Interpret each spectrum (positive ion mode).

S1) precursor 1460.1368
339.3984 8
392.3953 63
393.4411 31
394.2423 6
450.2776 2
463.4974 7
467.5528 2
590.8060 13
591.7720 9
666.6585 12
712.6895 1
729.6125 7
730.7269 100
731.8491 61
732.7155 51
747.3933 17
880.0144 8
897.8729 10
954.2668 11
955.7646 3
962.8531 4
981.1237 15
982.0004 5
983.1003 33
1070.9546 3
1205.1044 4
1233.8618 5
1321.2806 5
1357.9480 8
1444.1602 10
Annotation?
Ion formula probably C82H161N2O14P2+. Another ion of the same compound would help confirm this. Much of the strong signal is not assigned to this ion. It comes off at 60.6 min.

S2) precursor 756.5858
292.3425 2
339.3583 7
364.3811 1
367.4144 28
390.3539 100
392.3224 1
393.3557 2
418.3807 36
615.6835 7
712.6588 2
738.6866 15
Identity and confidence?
Ion formula C43H83NO7P+; adduct and structure open. A better scan would help confirm this. It comes off at 60.6 min.

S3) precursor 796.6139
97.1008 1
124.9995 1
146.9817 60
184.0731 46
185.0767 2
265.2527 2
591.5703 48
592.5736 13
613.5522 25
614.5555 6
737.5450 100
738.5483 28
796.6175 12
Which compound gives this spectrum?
Neutral losses: C3H9N to 737.5450. Ion formula probably C44H88NNaO7P+. Class: Glycerophospholipids. It comes off at 60.7 min.

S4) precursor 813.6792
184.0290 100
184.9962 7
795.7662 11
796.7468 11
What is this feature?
Probably SM 42:2;O2, C47H93N2O6P, as [M+H]+. A better scan would help confirm this. It comes off at 60.8 min.

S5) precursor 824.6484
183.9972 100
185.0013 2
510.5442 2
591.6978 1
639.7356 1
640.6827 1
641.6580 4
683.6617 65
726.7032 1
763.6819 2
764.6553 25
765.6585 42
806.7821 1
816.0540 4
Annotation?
Ion formula probably C48H91NO7P+. It comes off at 60.8 min.

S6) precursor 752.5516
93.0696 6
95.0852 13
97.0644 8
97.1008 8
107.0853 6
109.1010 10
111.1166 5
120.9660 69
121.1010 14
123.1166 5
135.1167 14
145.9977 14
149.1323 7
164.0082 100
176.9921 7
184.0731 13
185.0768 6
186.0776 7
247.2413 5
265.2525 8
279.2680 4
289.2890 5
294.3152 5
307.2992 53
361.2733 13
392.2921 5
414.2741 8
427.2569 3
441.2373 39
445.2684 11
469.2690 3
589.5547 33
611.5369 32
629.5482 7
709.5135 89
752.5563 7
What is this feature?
Neutral losses: C2H8NO4P to 611.5369. Ion formula probably C41H80NNaO7P+. Another ion of the same compound would help confirm this. It comes off at 60.9 min.

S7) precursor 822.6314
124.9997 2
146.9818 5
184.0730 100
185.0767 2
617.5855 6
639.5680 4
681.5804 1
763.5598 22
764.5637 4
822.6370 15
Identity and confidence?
Neutral losses: C3H9N to 763.5598. Probably PC O-40:5, C48H88NO7P, as [M+H]+. A better scan would help confirm this. It comes off at 60.9 min.

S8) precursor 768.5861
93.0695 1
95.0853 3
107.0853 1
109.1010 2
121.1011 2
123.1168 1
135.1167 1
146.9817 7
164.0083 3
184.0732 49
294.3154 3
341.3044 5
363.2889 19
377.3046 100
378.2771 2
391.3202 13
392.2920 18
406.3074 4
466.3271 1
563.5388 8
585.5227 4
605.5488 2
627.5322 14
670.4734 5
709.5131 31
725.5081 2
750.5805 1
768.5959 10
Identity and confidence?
Ion formula probably C44H83NO7P+. Class: Glycerophospholipids. A better scan would help confirm this. It comes off at 61.0 min.

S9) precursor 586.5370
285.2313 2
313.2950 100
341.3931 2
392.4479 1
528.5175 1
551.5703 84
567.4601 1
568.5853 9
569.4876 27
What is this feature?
Ion formula probably C35H72NO5+. A better scan would help confirm this. It comes off at 61.1 min.

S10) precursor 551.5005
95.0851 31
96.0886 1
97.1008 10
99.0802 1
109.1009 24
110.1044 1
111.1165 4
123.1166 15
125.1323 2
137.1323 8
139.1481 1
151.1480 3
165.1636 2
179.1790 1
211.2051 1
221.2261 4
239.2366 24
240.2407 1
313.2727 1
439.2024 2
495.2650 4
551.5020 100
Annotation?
Ion formula C35H67O4+; adduct and structure open. Class: Glycerolipids. It comes off at 61.1 min.

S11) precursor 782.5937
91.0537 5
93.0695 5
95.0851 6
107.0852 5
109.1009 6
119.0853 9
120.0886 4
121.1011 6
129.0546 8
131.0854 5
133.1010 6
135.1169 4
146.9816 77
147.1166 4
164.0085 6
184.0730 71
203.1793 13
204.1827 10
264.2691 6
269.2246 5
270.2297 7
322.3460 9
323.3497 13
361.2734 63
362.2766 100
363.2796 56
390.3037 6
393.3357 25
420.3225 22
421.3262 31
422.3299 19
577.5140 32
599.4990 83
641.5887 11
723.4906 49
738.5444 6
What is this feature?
Low-mass fragments fit 129.0546 C6H9O3+, 121.1011 C9H13+, 119.0853 C9H11+. No formula scored well. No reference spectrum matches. It comes off at 61.1 min.

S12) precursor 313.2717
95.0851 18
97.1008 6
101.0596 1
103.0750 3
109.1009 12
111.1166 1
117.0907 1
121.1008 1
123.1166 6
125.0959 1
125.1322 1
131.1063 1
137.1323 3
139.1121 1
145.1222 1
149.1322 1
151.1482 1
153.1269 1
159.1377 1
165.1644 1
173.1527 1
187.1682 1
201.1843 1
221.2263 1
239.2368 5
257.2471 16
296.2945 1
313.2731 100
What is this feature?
Peaks explained: 257.2471 C16H33O2+, 109.1009 C8H13+, 95.0851 C7H11+. Probably MG 16:0, C19H38O4, as [M+H-H2O]+. It comes off at 61.1 min.

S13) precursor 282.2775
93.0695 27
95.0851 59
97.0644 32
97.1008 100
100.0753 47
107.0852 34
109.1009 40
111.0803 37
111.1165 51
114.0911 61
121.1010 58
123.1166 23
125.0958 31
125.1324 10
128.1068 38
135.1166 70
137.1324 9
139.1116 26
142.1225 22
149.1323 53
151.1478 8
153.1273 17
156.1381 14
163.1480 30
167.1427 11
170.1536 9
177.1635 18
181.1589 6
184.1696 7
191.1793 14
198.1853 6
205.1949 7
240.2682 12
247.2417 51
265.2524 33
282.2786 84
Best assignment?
Neutral losses: NH3 to 265.2524, H2O + NH3 to 247.2417, C2H2O to 240.2682. A weak lead: FA 18:1 amide, C18H35NO, [M+H]+. It comes off at 61.2 min.

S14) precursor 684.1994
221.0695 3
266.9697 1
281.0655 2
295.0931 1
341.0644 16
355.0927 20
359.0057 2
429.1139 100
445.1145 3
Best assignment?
Reads as siloxane background ion. A better scan would help confirm this. It comes off at 61.2 min.

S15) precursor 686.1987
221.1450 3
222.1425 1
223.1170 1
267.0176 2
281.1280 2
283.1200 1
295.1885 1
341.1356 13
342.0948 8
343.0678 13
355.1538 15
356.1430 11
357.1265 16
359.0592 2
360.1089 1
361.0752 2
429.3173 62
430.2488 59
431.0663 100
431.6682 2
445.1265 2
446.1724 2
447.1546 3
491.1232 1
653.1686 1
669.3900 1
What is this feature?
Reads as siloxane background ion. A better scan would help confirm this. It comes off at 61.2 min.

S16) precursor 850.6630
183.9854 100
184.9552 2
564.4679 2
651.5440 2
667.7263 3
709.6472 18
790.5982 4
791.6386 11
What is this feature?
Neutral losses: C2H8NO4P to 709.6472. Ion formula probably C50H93NO7P+. A better scan would help confirm this. It comes off at 61.3 min.

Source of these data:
Sample origin: Homo sapiens
Acquired on: LTQ Orbitrap Velos
Preparation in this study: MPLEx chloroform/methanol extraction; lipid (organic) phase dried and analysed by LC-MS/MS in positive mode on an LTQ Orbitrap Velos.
Sample metadata: method: lipidomics, positive mode; material: Calu-3 2B4 cells; time: 18 hours; treatment: mock infection
Study: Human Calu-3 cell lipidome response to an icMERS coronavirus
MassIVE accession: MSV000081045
